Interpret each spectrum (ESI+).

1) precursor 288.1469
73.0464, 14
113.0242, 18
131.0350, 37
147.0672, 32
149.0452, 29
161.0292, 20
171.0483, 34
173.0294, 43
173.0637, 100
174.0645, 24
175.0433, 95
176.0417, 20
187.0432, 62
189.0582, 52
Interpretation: By mass alone: 113.0242 C5H5O3+. Retention time: 7.7 min.

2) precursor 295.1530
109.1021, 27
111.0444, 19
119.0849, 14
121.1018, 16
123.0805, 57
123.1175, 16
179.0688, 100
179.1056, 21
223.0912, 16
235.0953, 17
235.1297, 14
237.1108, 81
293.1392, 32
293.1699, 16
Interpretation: Mass differences fit C2H4O2 to 235.1297. By mass alone: 123.1175 C9H15+, 121.1018 C9H13+, 109.1021 C8H13+. Candidate ion formulas, none certain: C16H23O5+ (score 0.41, explains 84%). Retention time: 9.2 min.

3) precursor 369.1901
95.0858, 37 C7H11+
109.1015, 44 C8H13+
121.1020, 35 C9H13+
123.0414, 64 C5H8NaO2+
123.0810, 94
123.1190, 40
179.0696, 49
179.1064, 33
181.0854, 29
183.0645, 54
209.0791, 57 C9H14NaO4+
223.0933, 37 C10H16NaO4+
237.1104, 100 C11H18NaO4+
369.1923, 36 C17H30NaO7+ (precursor)
Interpretation: Best ion formula, uncertain: C17H30NaO7+. This scan alone may not settle the call. Retention time: 9.6 min.

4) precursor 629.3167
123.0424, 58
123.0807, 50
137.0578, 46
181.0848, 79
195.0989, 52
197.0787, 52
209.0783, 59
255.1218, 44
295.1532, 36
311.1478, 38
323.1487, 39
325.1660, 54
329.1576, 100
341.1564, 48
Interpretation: Candidate ion formulas, none certain: C29H50NaO13+ (score 0.09, explains 96%). Retention time: 9.4 min.

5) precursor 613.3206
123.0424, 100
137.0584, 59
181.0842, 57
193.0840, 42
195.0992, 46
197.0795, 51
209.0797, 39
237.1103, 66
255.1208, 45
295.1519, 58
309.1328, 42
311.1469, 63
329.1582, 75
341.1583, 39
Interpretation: Candidate ion formulas, none certain: C31H49O12+ (score 0.17, explains 95%); C38H45O7+ (score 0.12, explains 95%). Retention time: 9.6 min.

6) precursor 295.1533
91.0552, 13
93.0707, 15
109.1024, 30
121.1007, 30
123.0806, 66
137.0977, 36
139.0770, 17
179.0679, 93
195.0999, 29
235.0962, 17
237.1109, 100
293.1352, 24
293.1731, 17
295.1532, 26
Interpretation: By mass alone: 109.1024 C8H13+, 93.0707 C7H9+. Retention time: 9.8 min.

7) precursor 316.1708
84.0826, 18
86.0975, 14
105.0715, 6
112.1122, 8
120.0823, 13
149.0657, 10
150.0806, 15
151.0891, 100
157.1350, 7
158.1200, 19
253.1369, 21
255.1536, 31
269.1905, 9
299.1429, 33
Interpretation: Mass differences fit NH3 to 299.1429. By mass alone: 112.1122 C7H14N+, 86.0975 C5H12N+, 84.0826 C5H10N+. Possible markers: 84.0826 (lysine or pipecolate immonium). Candidate ion formulas, none certain: C14H26N3O3S+ (score 0.47, explains 79%). Retention time: 3.5 min.

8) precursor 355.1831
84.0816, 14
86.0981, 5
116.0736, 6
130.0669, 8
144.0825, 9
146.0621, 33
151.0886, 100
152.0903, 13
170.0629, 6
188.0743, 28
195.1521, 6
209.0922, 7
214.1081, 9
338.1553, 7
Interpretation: By mass alone: 86.0981 C5H12N+, 84.0816 C5H10N+. Retention time: 3.5 min.

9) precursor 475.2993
91.0534, 4 C7H7+
97.0655, 4 C6H9O+
101.0634, 5
123.0421, 9
123.0806, 7
137.0581, 5
181.0842, 4
251.0483, 100
252.0520, 13
307.1119, 97 C16H20O4P+
308.1158, 15
363.1733, 73 C20H28O4P+
364.1766, 17
419.2355, 5 C24H36O4P+ loss of C4H8
Interpretation: C28H44O4P+; most likely C28H43O4P as [M+H]+. No structure assigned. Retention time: 7.9 min.
Structure candidates for C28H43O4P [M+H]+, most likely first: 0.30 bis(2,4-ditert-butylphenyl) hydrogen phosphate, CC(C)(C)c1ccc(OP(=O)(O)Oc2ccc(C(C)(C)C)cc2C(C)(C)C)c(C(C)(C)C)c1; 0.07 bis(2,6-ditert-butylphenyl) hydrogen phosphate, CC(C)(C)c1cccc(C(C)(C)C)c1OP(=O)(O)Oc1c(C(C)(C)C)cccc1C(C)(C)C; 0.04 CC(C)(C)CC(C)(C)c1ccc(OP(=O)(O)Oc2ccc(C(C)(C)CC(C)(C)C)cc2)cc1; 0.03 bis(3,5-ditert-butylphenyl) hydrogen phosphate, CC(C)(C)c1cc(OP(=O)(O)Oc2cc(C(C)(C)C)cc(C(C)(C)C)c2)cc(C(C)(C)C)c1; 0.56 not listed

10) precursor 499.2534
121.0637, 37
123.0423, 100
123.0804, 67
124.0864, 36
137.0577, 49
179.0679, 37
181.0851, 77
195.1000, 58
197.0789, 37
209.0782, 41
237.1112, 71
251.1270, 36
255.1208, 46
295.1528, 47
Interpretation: Candidate ion formulas, none certain: C23H40NaO10+ (score 0.11, explains 100%). Retention time: 9.7 min.

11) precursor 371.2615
119.0859, 12 C9H11+
133.1019, 13 C10H13+
145.1025, 42 C11H13+
147.1183, 100 C11H15+
159.1184, 19 C12H15+
161.1337, 12 C12H17+
197.1348, 15 C15H17+
199.1495, 28 C15H19+
211.1496, 19 C16H19+
213.1658, 18 C16H21+
307.2448, 18 C23H31+ loss of CH2O2 + H2O
325.2557, 61 C23H33O+ loss of CH2O2
335.2403, 12 C24H31O+ loss of 2 H2O
353.2509, 15 C24H33O2+ loss of H2O
Interpretation: Best ion formula, uncertain: C24H35O3+. This scan alone may not settle the call. Retention time: 5.8 min.

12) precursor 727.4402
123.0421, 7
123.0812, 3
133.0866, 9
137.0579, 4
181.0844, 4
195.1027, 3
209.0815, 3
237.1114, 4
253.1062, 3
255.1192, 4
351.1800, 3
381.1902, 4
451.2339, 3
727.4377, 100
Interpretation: Candidate ion formulas, none certain: C40H64NaO10+ (score 0.11, explains 100%). Retention time: 6.8 min.

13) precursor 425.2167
123.0421, 78 C5H8NaO2+
123.0803, 59
123.1167, 23 C9H15+
137.0953, 30
179.0681, 30 C8H12NaO3+
181.0860, 42 C10H13O3+
193.0852, 26
195.0998, 39
209.0788, 25
223.0962, 25
235.1320, 36
237.1108, 100
295.1530, 49
425.2164, 30 C20H34NaO8+ (precursor)
Interpretation: C20H34NaO8+; most likely C20H34O8 as [M+Na]+. No structure assigned. This scan alone may not settle the call. Retention time: 9.4 min.

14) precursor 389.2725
145.1024, 38 C11H13+
147.1173, 26 C11H15+
159.1185, 22 C12H15+
173.1330, 21 C13H17+
199.1494, 18 C15H19+
213.1663, 21 C16H21+
215.1818, 86 C16H23+
229.1613, 18 C16H21O+
309.2604, 43 C23H33+ loss of CH4O4
325.2562, 100 C23H33O+ loss of CH2O2 + H2O
326.2587, 32
335.2383, 19 C24H31O+ loss of 3 H2O
353.2511, 35 C24H33O2+ loss of 2 H2O
355.2671, 29
Interpretation: Tentatively 2b-Hydroxycholate, CC(CCC(=O)O)C1CCC2C3C(O)CC4CC(O)C(O)CC4(C)C3CC(O)C12C or a related isomer (C24H40O6, [M+H-2H2O]+). This scan alone may not settle the call. Retention time: 5.7 min.

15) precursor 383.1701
97.0652, 43 C6H9O+
119.0863, 42 C9H11+
123.0426, 100 C7H7O2+
123.0817, 75
137.0582, 49 C8H9O2+
149.0967, 41 C10H13O+
177.0902, 37 C11H13O2+
179.0697, 43 C10H11O3+
179.1050, 43 C11H15O2+
183.0633, 50 C9H11O4+
209.0787, 57 C11H13O4+
223.0970, 36 C12H15O4+
237.1112, 94 C13H17O4+
255.1206, 68 C13H19O5+
Interpretation: Best ion formula, uncertain: C19H27O8+. Retention time: 6.9 min.

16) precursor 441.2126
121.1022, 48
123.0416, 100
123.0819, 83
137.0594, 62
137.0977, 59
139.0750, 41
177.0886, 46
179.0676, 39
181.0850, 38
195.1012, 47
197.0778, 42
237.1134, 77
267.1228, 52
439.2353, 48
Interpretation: By mass alone: 137.0977 C9H13O+, 121.1022 C9H13+. Retention time: 7.4 min.

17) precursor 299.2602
71.0863, 24 C5H11+
79.0548, 32 C6H7+
81.0704, 100 C6H9+
83.0861, 27 C6H11+
95.0862, 87 C7H11+
105.0709, 26 C8H9+
107.0863, 46 C8H11+
109.1018, 48 C8H13+
119.0858, 30 C9H11+
121.1003, 35 C9H13+
123.0796, 28
123.1181, 60 C9H15+
133.1025, 31 C10H13+
141.1282, 78 C9H17O+
Interpretation: [M+H]+ of C18H34O3; best candidate, uncertain: 10-Oxooctadecanoic acid, CCCCCCCCC(=O)CCCCCCCCC(=O)O. Retention time: 7.2 min.
Structure candidates for C18H34O3 [M+H]+, most likely first: 0.63 10-Oxooctadecanoic acid, CCCCCCCCC(=O)CCCCCCCCC(=O)O; 0.37 not listed

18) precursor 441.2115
123.0420, 100 C5H8NaO2+
123.0804, 57
137.0575, 39 C6H10NaO2+
179.0688, 37
181.0845, 50
183.0623, 37 C7H12NaO4+
193.0862, 52 C11H13O3+
209.0785, 41
223.0953, 34
237.1118, 78
251.1263, 34
255.1212, 47
439.2288, 42
441.2138, 35 C20H34NaO9+ (precursor)
Interpretation: Best ion formula, uncertain: C20H34NaO9+. This scan alone may not settle the call. Retention time: 9.5 min.

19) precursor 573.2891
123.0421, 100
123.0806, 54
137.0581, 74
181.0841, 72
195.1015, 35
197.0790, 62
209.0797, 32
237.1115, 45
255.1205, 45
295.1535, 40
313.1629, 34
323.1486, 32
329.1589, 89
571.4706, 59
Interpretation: Candidate ion formulas, none certain: C26H46NaO12+ (score 0.10, explains 94%). Retention time: 9.5 min.

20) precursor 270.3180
93.0711, 2
97.0626, 2
102.0924, 2
109.0657, 3
119.0882, 2
121.1017, 3
123.0804, 3
131.0882, 2
137.0973, 4
175.1116, 2
184.2075, 2 C12H26N+ loss of C6H14
186.2238, 34 C12H28N+ loss of C6H12
187.2272, 5
270.3173, 100 C18H40N+ (precursor)
Interpretation: Best ion formula, uncertain: C18H40N+. This scan alone may not settle the call. Retention time: 6.2 min.

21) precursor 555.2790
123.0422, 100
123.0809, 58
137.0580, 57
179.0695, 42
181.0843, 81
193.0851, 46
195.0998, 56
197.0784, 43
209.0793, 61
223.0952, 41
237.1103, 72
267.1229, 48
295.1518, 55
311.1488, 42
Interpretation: Candidate ion formulas, none certain: C28H43O11+ (score 0.19, explains 95%); C26H44NaO11+ (score 0.12, explains 100%). Retention time: 9.8 min.

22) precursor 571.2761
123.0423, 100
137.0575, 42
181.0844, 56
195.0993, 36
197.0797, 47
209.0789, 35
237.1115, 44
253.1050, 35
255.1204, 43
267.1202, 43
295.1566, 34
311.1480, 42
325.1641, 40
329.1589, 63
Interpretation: Candidate ion formulas, none certain: C26H44NaO12+ (score 0.08, explains 100%). Retention time: 9.1 min.

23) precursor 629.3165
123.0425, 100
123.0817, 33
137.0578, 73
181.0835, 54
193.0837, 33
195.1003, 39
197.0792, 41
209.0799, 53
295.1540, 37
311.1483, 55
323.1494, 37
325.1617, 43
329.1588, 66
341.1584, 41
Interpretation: Candidate ion formulas, none certain: C29H50NaO13+ (score 0.10, explains 100%). Retention time: 8.7 min.

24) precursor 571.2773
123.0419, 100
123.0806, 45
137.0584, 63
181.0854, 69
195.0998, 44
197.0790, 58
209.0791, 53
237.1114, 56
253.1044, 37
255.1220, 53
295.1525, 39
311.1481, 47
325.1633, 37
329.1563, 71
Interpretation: Not annotated. Retention time: 9.6 min.

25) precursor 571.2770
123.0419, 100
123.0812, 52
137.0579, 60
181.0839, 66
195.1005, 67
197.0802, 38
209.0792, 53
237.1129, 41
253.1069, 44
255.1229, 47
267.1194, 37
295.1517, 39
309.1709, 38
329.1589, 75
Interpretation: Unknown. Retention time: 9.4 min.

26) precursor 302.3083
70.0656, 4 C4H8N+
88.0767, 6 C4H10NO+
97.0650, 3 C6H9O+
102.0933, 6
106.0860, 7 C4H12NO2+
107.0862, 3 C8H11+
109.1022, 2 C8H13+
123.0835, 6
123.1184, 3 C9H15+
137.0984, 2
161.0981, 2
258.2836, 4
284.2964, 19 C18H38NO+ loss of H2O
302.3087, 100 C18H40NO2+ (precursor)
Interpretation: C18H40NO2+; most likely C18H39NO2 as [M+H]+. No structure assigned. Retention time: 6.0 min.
Structure candidates for C18H39NO2 [M+H]+, most likely first: 0.27 2,2'-(Tetradecylimino)diethanol, CCCCCCCCCCCCCCN(CCO)CCO; 0.73 not listed

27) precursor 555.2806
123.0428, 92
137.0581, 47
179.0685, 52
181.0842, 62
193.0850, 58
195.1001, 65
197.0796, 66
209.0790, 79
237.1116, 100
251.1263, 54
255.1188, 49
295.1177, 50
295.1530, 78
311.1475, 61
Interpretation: Candidate ion formulas, none certain: C28H43O11+ (score 0.26, explains 91%); C26H44NaO11+ (score 0.08, explains 96%). Retention time: 9.2 min.

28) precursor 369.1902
109.1027, 56 C8H13+
121.1025, 38 C9H13+
123.0421, 80 C5H8NaO2+
123.0812, 100
137.0549, 33
139.0768, 32 C8H11O2+
179.0688, 45
179.1092, 35
181.0849, 66
183.0636, 62
209.0793, 64 C9H14NaO4+
223.0960, 41 C10H16NaO4+
237.1109, 82 C11H18NaO4+
369.1859, 41 C17H30NaO7+ (precursor)
Interpretation: C17H30NaO7+; most likely C17H30O7 as [M+Na]+. No structure assigned. This scan alone may not settle the call. Retention time: 9.6 min.

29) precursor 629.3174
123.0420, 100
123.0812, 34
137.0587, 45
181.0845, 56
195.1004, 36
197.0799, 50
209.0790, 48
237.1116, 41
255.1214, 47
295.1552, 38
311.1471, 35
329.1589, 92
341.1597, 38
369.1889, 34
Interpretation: Candidate ion formulas, none certain: C29H50NaO13+ (score 0.12, explains 100%). Retention time: 9.4 min.

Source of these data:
Sample origin: Homo sapiens
MS platform: maXis
Run details: material: feces (swab extract); method: C18 RP-UHPLC, positive ESI, Bruker maXis Impact HD; extract: 90% ethanol, resuspended in 50% methanol
Title: feeding study
Tags: human, fecal, swab wash test
